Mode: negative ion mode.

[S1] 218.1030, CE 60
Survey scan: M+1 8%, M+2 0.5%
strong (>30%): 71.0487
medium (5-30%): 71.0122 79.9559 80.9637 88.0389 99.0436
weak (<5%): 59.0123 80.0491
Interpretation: [M-H]- of C9H17NO5; best candidate, uncertain: pantothenic acid, CC(C)(CO)C(O)C(=O)NCCC(=O)O. tR 180 s.

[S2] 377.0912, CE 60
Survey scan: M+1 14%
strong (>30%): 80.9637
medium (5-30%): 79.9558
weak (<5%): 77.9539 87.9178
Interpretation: Best ion formula, uncertain: C15H21O9S-. tR 177 s.

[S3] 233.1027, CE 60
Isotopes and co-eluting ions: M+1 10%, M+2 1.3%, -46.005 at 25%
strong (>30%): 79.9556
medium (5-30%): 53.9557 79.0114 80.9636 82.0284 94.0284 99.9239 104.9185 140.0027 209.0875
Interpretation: Reads as inorganic or metal-containing ion. This scan alone may not settle the call. tR 184 s.

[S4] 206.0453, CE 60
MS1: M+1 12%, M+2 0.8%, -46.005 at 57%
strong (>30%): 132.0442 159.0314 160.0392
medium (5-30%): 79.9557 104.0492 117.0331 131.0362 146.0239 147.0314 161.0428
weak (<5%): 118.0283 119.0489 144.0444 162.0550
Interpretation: Best ion formula, uncertain: C10H8NO4-. tR 186 s.

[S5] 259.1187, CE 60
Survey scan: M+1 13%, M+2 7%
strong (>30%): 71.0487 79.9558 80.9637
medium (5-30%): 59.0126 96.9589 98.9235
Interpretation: Best ion formula, uncertain: C12H19O6-. This scan alone may not settle the call. Some main peaks are unassigned, so the spectrum may be mixed. tR 199 s.

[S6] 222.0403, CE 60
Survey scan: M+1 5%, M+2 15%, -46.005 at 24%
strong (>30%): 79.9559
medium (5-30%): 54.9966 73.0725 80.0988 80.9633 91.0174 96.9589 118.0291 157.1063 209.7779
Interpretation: Best ion formula, uncertain: C10H8NO5-. Another ion of the same compound would help confirm this. Some main peaks are unassigned, so the spectrum may be mixed. tR 184 s.

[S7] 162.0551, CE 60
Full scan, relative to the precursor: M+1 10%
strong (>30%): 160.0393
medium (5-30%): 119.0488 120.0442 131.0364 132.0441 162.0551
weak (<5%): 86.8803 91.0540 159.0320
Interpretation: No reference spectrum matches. Formula: undetermined. Precursor loses CH2O to 132.0441, C2H2O to 120.0442, HNCO to 119.0488. tR 199 s.

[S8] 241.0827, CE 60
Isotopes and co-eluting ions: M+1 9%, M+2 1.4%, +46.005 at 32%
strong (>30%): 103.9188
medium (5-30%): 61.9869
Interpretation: Reads as inorganic or metal-containing ion. tR 176 s.

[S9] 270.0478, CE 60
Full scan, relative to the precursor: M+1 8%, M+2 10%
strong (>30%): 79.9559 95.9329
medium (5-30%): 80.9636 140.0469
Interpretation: Reads as inorganic or metal-containing ion. tR 178 s.

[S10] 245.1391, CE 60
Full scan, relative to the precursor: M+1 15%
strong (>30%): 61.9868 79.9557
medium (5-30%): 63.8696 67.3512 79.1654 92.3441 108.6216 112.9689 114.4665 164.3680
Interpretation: Best ion formula, uncertain: C12H21O5-. Some main peaks are unassigned, so the spectrum may be mixed. tR 197 s.

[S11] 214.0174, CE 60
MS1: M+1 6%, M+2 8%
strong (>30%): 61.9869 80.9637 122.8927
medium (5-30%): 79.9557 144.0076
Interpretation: Reads as inorganic or metal-containing ion. tR 176 s.

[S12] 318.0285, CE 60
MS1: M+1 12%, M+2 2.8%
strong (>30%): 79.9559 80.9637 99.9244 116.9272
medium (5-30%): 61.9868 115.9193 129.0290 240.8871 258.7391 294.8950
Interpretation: Reads as inorganic or metal-containing ion. tR 182 s.

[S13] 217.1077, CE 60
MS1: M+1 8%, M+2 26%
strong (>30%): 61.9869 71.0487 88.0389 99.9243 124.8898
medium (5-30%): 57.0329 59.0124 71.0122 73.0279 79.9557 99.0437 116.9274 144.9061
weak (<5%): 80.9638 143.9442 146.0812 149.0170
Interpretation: Reads as inorganic or metal-containing ion. This scan alone may not settle the call. tR 188 s.

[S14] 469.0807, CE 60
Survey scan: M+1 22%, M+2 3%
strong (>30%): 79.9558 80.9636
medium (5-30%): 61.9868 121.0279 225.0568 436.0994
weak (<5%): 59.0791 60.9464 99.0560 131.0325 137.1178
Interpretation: Reads as inorganic or metal-containing ion. tR 195 s.

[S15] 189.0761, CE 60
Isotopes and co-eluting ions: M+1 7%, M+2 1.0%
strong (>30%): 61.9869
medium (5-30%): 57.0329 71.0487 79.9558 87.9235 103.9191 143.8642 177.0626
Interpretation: Reads as inorganic or metal-containing ion. tR 184 s.

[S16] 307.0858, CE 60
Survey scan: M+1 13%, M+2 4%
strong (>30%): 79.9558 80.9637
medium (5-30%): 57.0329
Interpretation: Ion formula C12H19O7S-; adduct and structure open. This scan alone may not settle the call. Some main peaks are unassigned, so the spectrum may be mixed. tR 180 s.

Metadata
Organism: Rattus norvegicus
Instrument: Thermo Q Exactive Orbitrap
Preparation in this study: Feces (100 mg) extracted with 75% methanol, sonicated, centrifuged and filtered; reversed-phase UPLC HSS T3 column, Thermo Q Exactive Orbitrap.
Dose: 100 mg/kg body weight
Health: CCl4-induced liver fibrosis
Material: feces
Time: 2 weeks
Data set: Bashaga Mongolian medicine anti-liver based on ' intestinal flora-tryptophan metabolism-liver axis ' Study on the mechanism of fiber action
